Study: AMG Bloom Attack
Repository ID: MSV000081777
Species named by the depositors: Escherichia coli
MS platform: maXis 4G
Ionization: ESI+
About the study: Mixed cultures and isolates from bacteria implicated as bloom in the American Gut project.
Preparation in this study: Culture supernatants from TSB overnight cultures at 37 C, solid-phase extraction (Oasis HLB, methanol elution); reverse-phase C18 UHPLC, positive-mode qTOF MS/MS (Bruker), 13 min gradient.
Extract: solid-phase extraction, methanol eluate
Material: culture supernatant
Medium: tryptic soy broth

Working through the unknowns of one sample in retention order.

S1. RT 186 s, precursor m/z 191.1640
77.050:5 86.098:9 91.045:7 97.106:12 115.111:100[C7H15O+ (loss of C3H8O2)] 117.089:33[C6H13O2+ (loss of C4H10O)] 119.995:6 120.076:6 121.960:5 147.002:4 148.076:4 174.053:9 176.103:4 191.163:5[C10H23O3+ precursor]
Ion formula probably C10H23O3+. (p = 0.52)

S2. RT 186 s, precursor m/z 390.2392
86.095:5[C5H12N+] 91.053:3 105.069:6[C8H9+] 117.067:4 120.080:24[C8H10N+] 130.064:9[C9H8N+] 132.080:42[C9H10N+] 188.143:94[C13H18N+] 189.146:14 231.149:7[C14H19N2O+] 245.164:23[C15H21N2O+] 273.161:33[C16H21N2O2+] 274.164:5 277.155:100 278.158:11 390.238:58[C21H32N3O4+ precursor]
Ion formula probably C21H32N3O4+. (p = 0.78)

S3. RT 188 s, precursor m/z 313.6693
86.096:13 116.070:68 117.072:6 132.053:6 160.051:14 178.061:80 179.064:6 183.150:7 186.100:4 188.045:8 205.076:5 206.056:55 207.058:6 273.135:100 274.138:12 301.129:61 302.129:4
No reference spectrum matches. No formula scored well. Low-mass fragments fit 86.096 C5H12N+.

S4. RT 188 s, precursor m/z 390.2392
86.098:8[C5H12N+] 103.054:4 105.069:10[C8H9+] 115.053:4[C9H7+] 116.073:6 117.057:9 118.047:4 118.061:4 120.081:26[C8H10N+] 130.065:9[C9H8N+] 131.075:3 132.080:44[C9H10N+] 144.081:6[C10H10N+] 146.063:5 158.095:5[C11H12N+] 171.117:5[C13H15+] 188.144:100[C13H18N+] 189.152:8 193.076:3 220.101:3 231.145:5 234.135:4 244.129:5[C10H18N3O4+] 245.166:21[C15H21N2O+] 246.089:3 246.164:4 251.177:4 273.160:32[C16H21N2O2+] 277.154:80[C15H21N2O3+] 278.159:9 390.238:65[C21H32N3O4+ precursor]
Ion formula probably C21H32N3O4+. (p = 0.78)

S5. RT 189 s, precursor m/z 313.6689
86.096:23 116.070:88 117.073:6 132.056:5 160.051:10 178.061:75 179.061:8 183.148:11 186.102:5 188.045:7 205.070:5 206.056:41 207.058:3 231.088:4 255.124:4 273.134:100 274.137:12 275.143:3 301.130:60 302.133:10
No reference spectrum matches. No formula scored well. Low-mass fragments fit 86.096 C5H12N+. Often a marker: 86.096 (leucine or isoleucine immonium); isomers are possible.

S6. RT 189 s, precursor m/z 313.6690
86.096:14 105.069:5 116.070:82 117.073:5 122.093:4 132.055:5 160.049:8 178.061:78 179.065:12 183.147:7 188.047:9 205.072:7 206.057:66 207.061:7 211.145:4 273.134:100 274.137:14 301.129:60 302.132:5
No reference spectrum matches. No formula scored well. Low-mass fragments fit 86.096 C5H12N+.

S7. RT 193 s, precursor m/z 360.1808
103.042:18 129.068:23[C10H9+] 130.065:17[C9H8N+] 148.074:17[C9H10NO+] 153.068:12[C12H9+] 154.061:20 155.070:17[C8H11O3+] 156.081:39[C11H10N+] 167.065:14 168.081:51[C12H10N+] 171.078:17[C12H11O+] 180.064:13[C9H10NO3+] 182.096:33[C13H12N+] 184.109:12 185.082:11[C9H13O4+] 194.099:12 202.124:18[C13H16NO+] 209.020:11 209.087:13 212.111:11 213.150:14 230.129:17 253.191:11[C19H25+] 254.154:22[C17H20NO+] 258.151:24 259.153:19 270.148:55[C17H20NO2+ (loss of C3H6O3)] 271.152:27 282.150:61[C18H20NO2+ (loss of C2H6O3)] 300.164:52 302.173:11[C18H24NO3+ (loss of C2H2O2)] 314.170:21 324.164:42 342.174:14 358.167:17 360.179:100[C20H26NO5+ precursor]
Ion formula probably C20H26NO5+. (p = 0.57)

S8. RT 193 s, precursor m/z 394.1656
84.082:21[C5H10N+] 91.053:31[C7H7+] 103.000:18 103.051:39 105.074:17 116.071:47[C5H10NO2+] 151.084:23 155.075:40 156.080:94[C11H10N+] 160.047:20 166.089:18 167.073:17 168.078:34 185.077:24 186.103:18 193.087:23 195.059:18 207.109:29 211.151:17 218.104:17 226.080:23 242.094:21[C18H12N+] 253.190:27 258.133:26 288.148:21 292.138:19 304.134:76[C20H18NO2+ (loss of C3H6O3)] 316.135:17[C21H18NO2+ (loss of C2H6O3)] 319.130:17[C21H19O3+ (loss of C2H5NO2)] 322.157:27 334.144:100[C21H20NO3+ (loss of C2H4O2)] 358.145:40[C23H20NO3+ (loss of 2 H2O)] 376.159:38 384.254:21 392.224:29 394.167:70[C23H24NO5+ precursor]
Ion formula probably C23H24NO5+. (p = 0.58).
Candidates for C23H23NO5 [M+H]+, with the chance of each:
  COc1cc(C(=O)c2cc(-c3ccc[nH]3)ccc2CC(C)=O)cc(CO)c1OC: 0.10
  something else: 0.90

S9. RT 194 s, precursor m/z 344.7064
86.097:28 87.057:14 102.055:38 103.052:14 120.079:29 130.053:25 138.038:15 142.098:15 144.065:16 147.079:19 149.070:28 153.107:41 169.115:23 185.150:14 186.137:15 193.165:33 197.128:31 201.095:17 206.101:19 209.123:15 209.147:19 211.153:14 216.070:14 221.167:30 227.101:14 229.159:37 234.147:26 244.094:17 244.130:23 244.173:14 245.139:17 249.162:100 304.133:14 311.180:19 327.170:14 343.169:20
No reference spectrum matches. No formula scored well. Low-mass fragments fit 102.055 C4H8NO2+, 87.057 C3H7N2O+, 86.097 C5H12N+. Often a marker: 86.097 (leucine or isoleucine immonium); isomers are possible.

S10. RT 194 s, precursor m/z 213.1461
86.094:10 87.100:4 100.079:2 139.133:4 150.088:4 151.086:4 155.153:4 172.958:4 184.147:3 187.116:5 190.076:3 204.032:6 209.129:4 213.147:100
The ion is C10H22NaO3+. This ion alone may not settle the call.

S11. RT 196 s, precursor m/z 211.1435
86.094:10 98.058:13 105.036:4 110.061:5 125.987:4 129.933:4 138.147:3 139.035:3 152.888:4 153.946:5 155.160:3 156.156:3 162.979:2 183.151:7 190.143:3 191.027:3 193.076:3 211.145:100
The ion is C11H19N2O2+. A better scan would help confirm this.

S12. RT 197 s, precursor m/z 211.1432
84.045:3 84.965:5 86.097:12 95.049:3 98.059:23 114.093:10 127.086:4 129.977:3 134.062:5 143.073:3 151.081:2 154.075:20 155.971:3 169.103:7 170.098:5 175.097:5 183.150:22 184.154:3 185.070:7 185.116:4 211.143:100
[M+H]+ of C11H18N2O2; a weak lead is Cyclo(proline-leucine), CC(C)CC1NC(=O)C2CCCN2C1=O or something close to it.

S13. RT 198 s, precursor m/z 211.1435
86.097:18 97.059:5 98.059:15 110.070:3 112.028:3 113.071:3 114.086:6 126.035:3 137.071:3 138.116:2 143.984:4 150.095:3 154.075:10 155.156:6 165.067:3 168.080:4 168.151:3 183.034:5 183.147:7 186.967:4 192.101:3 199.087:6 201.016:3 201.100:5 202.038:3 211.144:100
Likely formula C11H18N2O2 ([M+H]+, ion C11H19N2O2+).

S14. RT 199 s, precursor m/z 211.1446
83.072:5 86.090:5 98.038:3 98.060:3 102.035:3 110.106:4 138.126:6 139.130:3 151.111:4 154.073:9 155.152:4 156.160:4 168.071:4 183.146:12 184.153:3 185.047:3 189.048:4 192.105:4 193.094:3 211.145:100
Likely formula C11H18N2O2 ([M+H]+, ion C11H19N2O2+).

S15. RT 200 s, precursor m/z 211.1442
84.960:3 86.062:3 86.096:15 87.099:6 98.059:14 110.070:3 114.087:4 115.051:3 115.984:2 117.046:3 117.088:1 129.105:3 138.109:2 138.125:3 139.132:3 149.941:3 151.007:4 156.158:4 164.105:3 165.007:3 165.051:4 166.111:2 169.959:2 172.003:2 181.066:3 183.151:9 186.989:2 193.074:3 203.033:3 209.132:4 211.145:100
Likely formula C11H18N2O2 ([M+H]+, ion C11H19N2O2+).
